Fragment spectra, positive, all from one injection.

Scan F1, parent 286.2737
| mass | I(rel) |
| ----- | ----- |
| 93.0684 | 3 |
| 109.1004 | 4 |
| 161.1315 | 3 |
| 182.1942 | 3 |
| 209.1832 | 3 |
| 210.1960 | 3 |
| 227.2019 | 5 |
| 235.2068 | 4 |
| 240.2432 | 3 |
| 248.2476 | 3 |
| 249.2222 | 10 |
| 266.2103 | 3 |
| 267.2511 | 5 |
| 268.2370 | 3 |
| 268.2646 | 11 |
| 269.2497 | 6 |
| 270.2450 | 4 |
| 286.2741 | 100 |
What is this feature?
The ion is C17H36NO2+. Retention time: 6.4 min.

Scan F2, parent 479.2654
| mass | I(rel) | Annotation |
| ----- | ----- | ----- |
| 118.0859 | 4 |  |
| 123.0756 | 4 |  |
| 124.0843 | 5 |  |
| 177.1343 | 4 |  |
| 193.0429 | 4 |  |
| 315.2065 | 6 |  |
| 399.3087 | 100 | C21H44NaO5+ loss of SO3 |
| 400.1672 | 4 |  |
| 400.3126 | 19 |  |
| 413.1659 | 5 |  |
| 430.1666 | 4 |  |
| 437.0701 | 6 |  |
| 440.3122 | 5 |  |
| 459.3102 | 5 |  |
| 461.3283 | 10 |  |
| 477.2422 | 5 |  |
| 477.2827 | 5 |  |
| 479.2706 | 6 |  |
Which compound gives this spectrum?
Likely CCCCCCCCCCCCCOCCOCCOCCOCCOS(=O)(=O)O or a close isomer (C21H44O8S, [M+Na]+). This scan alone may not settle the call. (p = 0.73). Retention time: 6.4 min.
Structure candidates for C21H44O8S [M+Na]+, most likely first: CCCCCCCCCCCCCOCCOCCOCCOCCOS(=O)(=O)O 0.73 | not listed 0.27

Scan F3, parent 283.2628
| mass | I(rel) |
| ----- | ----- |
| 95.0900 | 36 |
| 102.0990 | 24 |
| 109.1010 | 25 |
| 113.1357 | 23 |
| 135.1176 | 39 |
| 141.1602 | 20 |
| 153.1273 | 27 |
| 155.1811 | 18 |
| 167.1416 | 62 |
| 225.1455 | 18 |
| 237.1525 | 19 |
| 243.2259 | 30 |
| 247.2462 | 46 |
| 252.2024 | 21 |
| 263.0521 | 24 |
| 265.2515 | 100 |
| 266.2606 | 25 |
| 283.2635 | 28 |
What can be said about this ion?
Ion C18H35O2+, likely [M+H]+ of C18H34O2; structure open. Much of the strong signal is not assigned to this ion. Retention time: 6.5 min.

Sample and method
Source: Homo sapiens
MS platform: maXis
Preparation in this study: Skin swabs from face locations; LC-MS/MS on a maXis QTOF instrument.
Time: day 14, 0 hours after use
Material: facial skin swab
Treatment: Colgate facial cleanser
Title: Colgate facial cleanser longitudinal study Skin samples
Tags: Facial cleanser, skin, temporal
Accession: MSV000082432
